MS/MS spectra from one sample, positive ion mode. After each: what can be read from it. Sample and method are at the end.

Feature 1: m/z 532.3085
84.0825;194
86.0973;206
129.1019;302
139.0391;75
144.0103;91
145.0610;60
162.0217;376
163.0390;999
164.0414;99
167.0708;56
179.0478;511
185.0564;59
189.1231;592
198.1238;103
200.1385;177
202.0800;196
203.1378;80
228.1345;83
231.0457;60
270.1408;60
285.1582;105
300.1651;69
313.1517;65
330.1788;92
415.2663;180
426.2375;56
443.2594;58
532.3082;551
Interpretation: Ion C22H42N7O8+, likely [M+H]+ of C22H41N7O8; structure open. A better scan would help confirm this. Retention time: 24 s.
Assigned peaks: 532.3082 precursor; 415.2663 C18H35N6O5+ (loss of C4H7NO3); 313.1517 C13H21N4O5+; 300.1651 C11H26NO8+; 270.1408 C7H20N5O6+; 228.1345 C10H18N3O3+; 198.1238 C9H16N3O2+; 189.1231 C8H17N2O3+; 167.0708 C9H11O3+; 163.0390 C9H7O3+; 145.0610 C5H9N2O3+; 139.0391 C7H7O3+; 86.0973 C5H12N+

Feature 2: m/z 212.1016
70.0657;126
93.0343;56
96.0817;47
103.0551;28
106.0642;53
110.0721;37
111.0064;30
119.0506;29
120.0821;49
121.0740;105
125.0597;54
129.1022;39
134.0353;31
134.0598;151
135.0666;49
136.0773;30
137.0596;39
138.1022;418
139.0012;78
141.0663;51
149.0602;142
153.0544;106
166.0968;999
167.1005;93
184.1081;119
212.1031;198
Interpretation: Ion C9H14N3O3+, likely [M+H]+ of C9H13N3O3; structure open. Retention time: 24 s.
Assigned peaks: 212.1031 precursor; 184.1081 C8H14N3O2+ (loss of CO); 166.0968 C8H12N3O+ (loss of CH2O2); 153.0544 C8H9O3+ (loss of CH5N3); 141.0663 C6H9N2O2+ (loss of C3H5NO); 138.1022 C7H12N3+ (loss of C2H2O3); 134.0598 C8H8NO+ (loss of CH6N2O2); 125.0597 C7H9O2+ (loss of C2H5N3O); 106.0642 C7H8N+ (loss of C2H6N2O3); 96.0817 C6H10N+ (loss of C3H4N2O3); 93.0343 C6H5O+ (loss of C3H9N3O2); 70.0657 C4H8N+ (loss of C5H6N2O3)

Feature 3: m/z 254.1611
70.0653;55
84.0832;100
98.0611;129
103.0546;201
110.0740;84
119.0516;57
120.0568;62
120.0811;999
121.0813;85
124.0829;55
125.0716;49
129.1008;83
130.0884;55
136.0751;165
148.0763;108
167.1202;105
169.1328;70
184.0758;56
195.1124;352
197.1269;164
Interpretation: By mass alone: 70.0653 C4H8N+. Retention time: 26 s.

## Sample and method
Organism: Solanum tuberosum
MS platform: maXis
Preparation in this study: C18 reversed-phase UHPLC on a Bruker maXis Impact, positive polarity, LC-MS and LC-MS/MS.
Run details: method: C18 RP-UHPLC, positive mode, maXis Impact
Dataset: Food potato 2018
Keywords: Food, potato
